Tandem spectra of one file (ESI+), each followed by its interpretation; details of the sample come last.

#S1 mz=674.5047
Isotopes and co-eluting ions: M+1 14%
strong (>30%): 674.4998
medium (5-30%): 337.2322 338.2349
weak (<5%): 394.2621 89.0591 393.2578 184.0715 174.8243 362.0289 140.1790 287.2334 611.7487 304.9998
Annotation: Ion formula probably C39H70NaO7+. The selected precursor is its M+1 isotope peak. Retention 8.8 min. Energy setting: 27.

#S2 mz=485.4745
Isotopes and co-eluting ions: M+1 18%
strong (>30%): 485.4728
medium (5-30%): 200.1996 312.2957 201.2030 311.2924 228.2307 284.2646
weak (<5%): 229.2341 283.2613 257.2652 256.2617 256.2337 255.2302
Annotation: Ion formula probably C30H62NO3+. The selected precursor is its M+1 isotope peak. Retention 8.7 min. Energy setting: 27.

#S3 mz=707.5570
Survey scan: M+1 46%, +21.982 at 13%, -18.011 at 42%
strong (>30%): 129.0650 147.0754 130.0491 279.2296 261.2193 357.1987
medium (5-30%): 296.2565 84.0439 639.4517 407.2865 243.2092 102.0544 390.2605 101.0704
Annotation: Ion formula probably C41H75N2O7+. Retention 8.8 min. Energy setting: 27.
Annotated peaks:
m/z 407.2865 C23H39N2O4+
m/z 390.2605 C23H36NO4+
m/z 357.1987 C17H29N2O6+
m/z 296.2565 C18H34NO2+
m/z 279.2296 C18H31O2+
m/z 261.2193 C18H29O+
m/z 243.2092 C18H27+
m/z 147.0754 C5H11N2O3+
m/z 130.0491 C5H8NO3+
m/z 129.0650 C5H9N2O2+
m/z 102.0544 C4H8NO2+
m/z 101.0704 C4H9N2O+
m/z 84.0439 C4H6NO+

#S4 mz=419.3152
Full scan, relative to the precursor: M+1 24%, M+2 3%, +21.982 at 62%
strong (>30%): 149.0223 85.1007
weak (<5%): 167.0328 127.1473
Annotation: [M+H]+ of C26H42O4; a weak lead is Diisononyl phthalate, CC(C)CCCCCCOC(=O)c1ccccc1C(=O)OCCCCCCC(C)C or something close to it. Class: Benzene and substituted derivatives. Retention 8.8 min. Energy setting: 27.
Annotated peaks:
m/z 149.0223 C8H5O3+
m/z 85.1007 C6H13+
Ranked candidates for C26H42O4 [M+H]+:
Diisononyl phthalate, CC(C)CCCCCCOC(=O)c1ccccc1C(=O)OCCCCCCC(C)C, p=0.52
Bis(3,5,5-trimethylhexyl) phthalate, CC(CCOC(=O)c1ccccc1C(=O)OCCC(C)CC(C)(C)C)CC(C)(C)C, p=0.06
Dinonyl phthalate, CCCCCCCCCOC(=O)c1ccccc1C(=O)OCCCCCCCCC, p=0.05
something else, p=0.37

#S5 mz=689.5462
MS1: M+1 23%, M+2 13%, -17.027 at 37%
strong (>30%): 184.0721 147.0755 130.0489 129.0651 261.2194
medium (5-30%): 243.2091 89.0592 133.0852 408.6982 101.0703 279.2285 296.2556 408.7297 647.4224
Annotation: Low-mass fragments fit 147.0755 C5H11N2O3+, 133.0852 C6H13O3+, 130.0489 C5H8NO3+, 129.0651 C5H9N2O2+, 101.0703 C4H9N2O+, 89.0592 C4H9O2+. Possible markers: 133.0852 (polyethylene glycol unit), 89.0592 (polyethylene glycol unit). No confident formula. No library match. Retention 8.8 min. Energy setting: 27.

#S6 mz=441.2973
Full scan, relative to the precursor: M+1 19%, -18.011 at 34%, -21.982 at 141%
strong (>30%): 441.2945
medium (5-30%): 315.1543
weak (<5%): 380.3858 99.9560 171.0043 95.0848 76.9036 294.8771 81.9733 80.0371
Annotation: Ion formula probably C26H42NaO4+. Retention 8.8 min. Energy setting: 27.
Annotated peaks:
m/z 441.2945 precursor
m/z 315.1543 C17H24NaO4+
m/z 95.0848 C7H11+
Ranked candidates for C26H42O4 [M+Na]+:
Diisononyl phthalate, CC(C)CCCCCCOC(=O)c1ccccc1C(=O)OCCCCCCC(C)C, p=0.30
bis(2-ethylheptyl) benzene-1,2-dicarboxylate, CCCCCC(CC)COC(=O)c1ccccc1C(=O)OCC(CC)CCCCC, p=0.04
Bis(3,5,5-trimethylhexyl) phthalate, CC(CCOC(=O)c1ccccc1C(=O)OCCC(C)CC(C)(C)C)CC(C)(C)C, p=0.04
something else, p=0.62

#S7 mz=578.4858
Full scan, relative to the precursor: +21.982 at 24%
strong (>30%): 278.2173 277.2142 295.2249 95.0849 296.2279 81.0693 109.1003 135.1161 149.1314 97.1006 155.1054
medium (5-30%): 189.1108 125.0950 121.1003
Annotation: Ion formula probably C36H65O5+. The selected precursor is its M+1 isotope peak. Retention 8.9 min. Energy setting: 27.

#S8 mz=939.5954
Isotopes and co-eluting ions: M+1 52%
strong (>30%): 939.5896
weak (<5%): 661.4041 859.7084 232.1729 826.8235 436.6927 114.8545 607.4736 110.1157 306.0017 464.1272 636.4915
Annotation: Ion formula probably C56H84NaO10+. A better scan would help confirm this. Retention 8.9 min. Energy setting: 27.

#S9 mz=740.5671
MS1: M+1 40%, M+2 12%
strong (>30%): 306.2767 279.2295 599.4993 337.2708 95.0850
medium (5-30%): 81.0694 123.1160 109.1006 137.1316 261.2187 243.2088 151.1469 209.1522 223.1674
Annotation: Formula candidates: C42H78NO9+ (score 0.90, explains 100%). If C42H78NO9+: main product ions: 599.4993 C39H67O4+, 337.2708 C21H37O3+, 306.2767 C20H36NO+, 279.2295 C18H31O2+, 261.2187 C18H29O+, 243.2088 C18H27+, 223.1674 C14H23O2+, 209.1522 C13H21O2+, 151.1469 C11H19+, 137.1316 C10H17+, 123.1160 C9H15+, 109.1006 C8H13+, 95.0850 C7H11+, 81.0694 C6H9+. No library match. Retention 8.9 min. Energy setting: 27.

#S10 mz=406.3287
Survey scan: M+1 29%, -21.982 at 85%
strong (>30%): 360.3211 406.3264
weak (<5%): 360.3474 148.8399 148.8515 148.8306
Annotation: The ion is C23H45NNaO3+. A better scan would help confirm this. Retention 8.9 min. Energy setting: 27.
Annotated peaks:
m/z 406.3264 precursor
m/z 360.3211 C22H43NNaO+
Ranked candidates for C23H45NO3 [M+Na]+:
Serinolamide A, CCCCCCCCCCCCCC=CCCC(=O)N(C)C(CO)COC, p=0.21
something else, p=0.79

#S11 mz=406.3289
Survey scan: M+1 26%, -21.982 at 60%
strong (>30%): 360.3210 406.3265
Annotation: Ion formula probably C23H45NNaO3+. Retention 8.8 min. Energy setting: 27.
Annotated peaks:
m/z 406.3265 precursor
m/z 360.3210 C22H43NNaO+

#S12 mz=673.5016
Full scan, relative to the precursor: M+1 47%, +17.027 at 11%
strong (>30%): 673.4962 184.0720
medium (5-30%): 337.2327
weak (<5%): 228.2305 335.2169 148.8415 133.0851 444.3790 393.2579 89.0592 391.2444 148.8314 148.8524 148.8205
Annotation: Low-mass fragments fit 133.0851 C6H13O3+, 89.0592 C4H9O2+. Formula candidates: C39H70NaO7+ (score 0.26, explains 56%). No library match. Retention 8.9 min. Energy setting: 27.

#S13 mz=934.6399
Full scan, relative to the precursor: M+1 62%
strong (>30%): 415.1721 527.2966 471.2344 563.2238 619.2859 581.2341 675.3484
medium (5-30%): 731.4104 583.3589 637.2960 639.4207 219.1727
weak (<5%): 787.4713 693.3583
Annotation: [M+NH4]+ of C56H84O10; best candidate, uncertain: CC(C)(C)c1cc(CCC(=O)OCC(CO)(COC(=O)CCc2cc(C(C)(C)C)c(O)c(C(C)(C)C)c2)COC(=O)CCc2cc(C(C)(C)C)c(O)c(C(C)(C)C)c2)cc(C(C)(C)C)c1O. Retention 8.9 min. Energy setting: 27.
Annotated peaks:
m/z 639.4207 C39H59O7+
m/z 637.2960 C36H45O10+
m/z 583.3589 C35H51O7+
m/z 581.2341 C32H37O10+
m/z 527.2966 C31H43O7+
m/z 471.2344 C27H35O7+
m/z 415.1721 C23H27O7+
m/z 219.1727 C15H23O+
Ranked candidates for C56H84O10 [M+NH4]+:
CC(C)(C)c1cc(CCC(=O)OCC(CO)(COC(=O)CCc2cc(C(C)(C)C)c(O)c(C(C)(C)C)c2)COC(=O)CCc2cc(C(C)(C)C)c(O)c(C(C)(C)C)c2)cc(C(C)(C)C)c1O, p=0.70
something else, p=0.30

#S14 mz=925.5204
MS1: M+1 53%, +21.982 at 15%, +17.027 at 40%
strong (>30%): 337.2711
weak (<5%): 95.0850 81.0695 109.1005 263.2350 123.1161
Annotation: [M+H]+ of C45H82O15P2; probably DLCL 36:4, CCCCCC=CC=CCCCCCCCCC(=O)OCC(O)COP(=O)(O)OCC(O)COP(=O)(O)OCC(O)COC(=O)CCCCCCCCC=CC=CCCCCC or a near isomer. Class: Glycerophospholipids. Retention 8.8 min. Energy setting: 27.
Annotated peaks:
m/z 337.2711 C21H37O3+
m/z 95.0850 C7H11+
Ranked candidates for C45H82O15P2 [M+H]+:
DLCL 36:4, CCCCCC=CC=CCCCCCCCCC(=O)OCC(O)COP(=O)(O)OCC(O)COP(=O)(O)OCC(O)COC(=O)CCCCCCCCC=CC=CCCCCC, p=0.40
something else, p=0.60

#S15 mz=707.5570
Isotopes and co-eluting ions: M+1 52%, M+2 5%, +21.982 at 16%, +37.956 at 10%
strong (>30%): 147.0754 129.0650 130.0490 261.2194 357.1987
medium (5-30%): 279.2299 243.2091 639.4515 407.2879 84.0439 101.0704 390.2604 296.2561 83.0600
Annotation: Ion formula probably C41H75N2O7+. Retention 8.9 min. Energy setting: 27.
Annotated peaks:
m/z 407.2879 C23H39N2O4+
m/z 390.2604 C23H36NO4+
m/z 357.1987 C17H29N2O6+
m/z 296.2561 C18H34NO2+
m/z 279.2299 C18H31O2+
m/z 261.2194 C18H29O+
m/z 243.2091 C18H27+
m/z 147.0754 C5H11N2O3+
m/z 130.0490 C5H8NO3+
m/z 129.0650 C5H9N2O2+
m/z 101.0704 C4H9N2O+
m/z 84.0439 C4H6NO+
m/z 83.0600 C4H7N2+

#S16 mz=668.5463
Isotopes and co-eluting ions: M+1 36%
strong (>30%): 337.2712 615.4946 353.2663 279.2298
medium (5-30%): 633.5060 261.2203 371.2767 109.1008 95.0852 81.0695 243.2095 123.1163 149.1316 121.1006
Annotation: Ion formula probably C39H74NO7+. Retention 8.8 min. Energy setting: 27.
Annotated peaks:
m/z 633.5060 C39H69O6+
m/z 615.4946 C39H67O5+
m/z 371.2767 C21H39O5+
m/z 353.2663 C21H37O4+
m/z 337.2712 C21H37O3+
m/z 279.2298 C18H31O2+
m/z 261.2203 C18H29O+
m/z 243.2095 C18H27+
m/z 149.1316 C11H17+
m/z 123.1163 C9H15+
m/z 121.1006 C9H13+
m/z 109.1008 C8H13+
m/z 95.0852 C7H11+
m/z 81.0695 C6H9+

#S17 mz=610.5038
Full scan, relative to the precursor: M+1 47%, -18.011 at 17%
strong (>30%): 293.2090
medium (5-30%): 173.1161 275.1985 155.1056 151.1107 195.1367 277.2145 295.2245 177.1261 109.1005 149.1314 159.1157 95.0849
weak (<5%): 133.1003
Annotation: C36H68NO6+; most likely C36H64O6 as [M+NH4]+. No structure assigned. A better scan would help confirm this. Retention 8.8 min. Energy setting: 27.
Annotated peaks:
m/z 295.2245 C18H31O3+
m/z 293.2090 C18H29O3+
m/z 277.2145 C18H29O2+
m/z 275.1985 C18H27O2+
m/z 195.1367 C12H19O2+
m/z 177.1261 C12H17O+
m/z 173.1161 C9H17O3+
m/z 159.1157 C12H15+
m/z 155.1056 C9H15O2+
m/z 151.1107 C10H15O+
m/z 149.1314 C11H17+
m/z 133.1003 C10H13+
m/z 109.1005 C8H13+
m/z 95.0849 C7H11+

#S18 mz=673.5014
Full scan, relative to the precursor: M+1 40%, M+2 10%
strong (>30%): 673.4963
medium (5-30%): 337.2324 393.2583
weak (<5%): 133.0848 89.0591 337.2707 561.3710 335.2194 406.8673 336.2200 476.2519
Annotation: C39H70NaO7+; most likely C39H70O7 as [M+Na]+. No structure assigned. Retention 8.8 min. Energy setting: 27.
Annotated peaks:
m/z 673.4963 precursor
m/z 561.3710 C31H54NaO7+
m/z 393.2583 C21H38NaO5+
m/z 337.2324 C18H34NaO4+
m/z 335.2194 C20H31O4+

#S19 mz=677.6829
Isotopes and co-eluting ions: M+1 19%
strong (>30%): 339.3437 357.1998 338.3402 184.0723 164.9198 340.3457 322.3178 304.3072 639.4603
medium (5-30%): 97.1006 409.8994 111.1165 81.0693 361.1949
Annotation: Possibly a dimer of the ion at 339.3437. Low-mass fragments fit 111.1165 C8H15+, 97.1006 C7H13+, 81.0693 C6H9+. No confident formula. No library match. Retention 8.8 min. Energy setting: 27.

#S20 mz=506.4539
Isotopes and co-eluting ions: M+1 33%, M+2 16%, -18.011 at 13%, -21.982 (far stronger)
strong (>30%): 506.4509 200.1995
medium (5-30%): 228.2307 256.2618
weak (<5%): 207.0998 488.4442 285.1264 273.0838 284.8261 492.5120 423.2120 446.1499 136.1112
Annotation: Formula candidates: C30H61NNaO3+ (score 0.29, explains 69%). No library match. Retention 8.8 min. Energy setting: 27.

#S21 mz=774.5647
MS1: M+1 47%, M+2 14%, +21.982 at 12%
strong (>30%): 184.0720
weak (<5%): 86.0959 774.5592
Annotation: C42H81NO9P+; most likely C42H80NO9P as [M+H]+. No structure assigned. Class: Glycerophospholipids. Retention 8.8 min. Energy setting: 27.
Annotated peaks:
m/z 774.5592 precursor
m/z 184.0720 C5H15NO4P+

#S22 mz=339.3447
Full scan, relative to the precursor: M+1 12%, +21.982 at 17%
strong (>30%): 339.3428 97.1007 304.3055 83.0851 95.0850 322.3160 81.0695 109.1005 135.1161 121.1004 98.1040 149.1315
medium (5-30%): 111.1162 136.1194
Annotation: Tentatively the lipid FA 22:1 amide (C22H43NO, [M+H]+). The selected precursor is its M+1 isotope peak. Retention 8.8 min. Energy setting: 27.

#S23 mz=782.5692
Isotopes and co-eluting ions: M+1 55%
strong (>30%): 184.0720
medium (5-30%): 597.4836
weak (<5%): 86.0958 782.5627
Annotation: C44H81NO8P+; most likely C44H80NO8P as [M+H]+. No structure assigned. Class: Glycerophospholipids. Retention 8.9 min. Energy setting: 27.
Annotated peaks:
m/z 782.5627 precursor
m/z 184.0720 C5H15NO4P+

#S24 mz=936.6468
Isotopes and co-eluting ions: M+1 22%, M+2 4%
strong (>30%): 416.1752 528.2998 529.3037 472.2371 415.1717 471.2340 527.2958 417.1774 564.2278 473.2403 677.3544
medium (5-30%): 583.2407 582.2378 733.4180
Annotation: Ion formula probably C56H88NO10+. The selected precursor is its M+2 isotope peak. Retention 8.9 min. Energy setting: 27.

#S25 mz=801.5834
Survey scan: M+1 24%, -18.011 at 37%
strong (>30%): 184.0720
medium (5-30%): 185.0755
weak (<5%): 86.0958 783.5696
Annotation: Probably PC 36:3;O, C44H82NO9P, as [M+H]+. The selected precursor is its M+1 isotope peak. Retention 8.9 min. Energy setting: 27.

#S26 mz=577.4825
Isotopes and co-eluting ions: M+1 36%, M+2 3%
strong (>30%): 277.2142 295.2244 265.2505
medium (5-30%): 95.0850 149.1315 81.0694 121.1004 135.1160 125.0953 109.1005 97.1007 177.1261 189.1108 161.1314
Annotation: Ion formula probably C36H65O5+. Retention 8.8 min. Energy setting: 27.
Annotated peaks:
m/z 295.2244 C18H31O3+
m/z 277.2142 C18H29O2+
m/z 265.2505 C18H33O+
m/z 189.1108 C9H17O4+
m/z 177.1261 C12H17O+
m/z 161.1314 C12H17+
m/z 149.1315 C11H17+
m/z 135.1160 C10H15+
m/z 125.0953 C8H13O+
m/z 121.1004 C9H13+
m/z 109.1005 C8H13+
m/z 97.1007 C7H13+
m/z 95.0850 C7H11+
m/z 81.0694 C6H9+

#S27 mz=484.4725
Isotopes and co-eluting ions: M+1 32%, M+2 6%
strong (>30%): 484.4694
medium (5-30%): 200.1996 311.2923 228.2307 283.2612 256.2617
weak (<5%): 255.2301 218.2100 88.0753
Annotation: Ion formula probably C30H62NO3+. A better scan would help confirm this. Retention 8.7 min. Energy setting: 27.
Annotated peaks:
m/z 484.4694 precursor
m/z 311.2923 C20H39O2+
m/z 283.2612 C18H35O2+
m/z 256.2617 C16H34NO+
m/z 255.2301 C16H31O2+
m/z 228.2307 C14H30NO+
m/z 218.2100 C12H28NO2+
m/z 200.1996 C12H26NO+

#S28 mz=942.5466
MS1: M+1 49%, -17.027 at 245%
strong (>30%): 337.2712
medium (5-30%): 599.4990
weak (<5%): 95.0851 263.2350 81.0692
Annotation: Ion formula probably C45H86NO15P2+. Another ion of the same compound would help confirm this. Retention 8.9 min. Energy setting: 27.
Annotated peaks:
m/z 599.4990 C39H67O4+
m/z 337.2712 C21H37O3+

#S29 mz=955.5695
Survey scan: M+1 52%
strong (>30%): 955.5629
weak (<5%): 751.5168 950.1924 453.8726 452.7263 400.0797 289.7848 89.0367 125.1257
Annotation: Ion formula probably C56H84KO10+. Another ion of the same compound would help confirm this. Retention 8.8 min. Energy setting: 27.

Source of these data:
Source: Helicoverpa armigera
Instrument: Thermo Fusion Tribrid Orbitrap
Material: whole larvae
Medium: artificial diet
Time: late response (48 h)
Treatment: artificial diet (control)
Method: positive mode
Run details: sample source: Late
Dataset: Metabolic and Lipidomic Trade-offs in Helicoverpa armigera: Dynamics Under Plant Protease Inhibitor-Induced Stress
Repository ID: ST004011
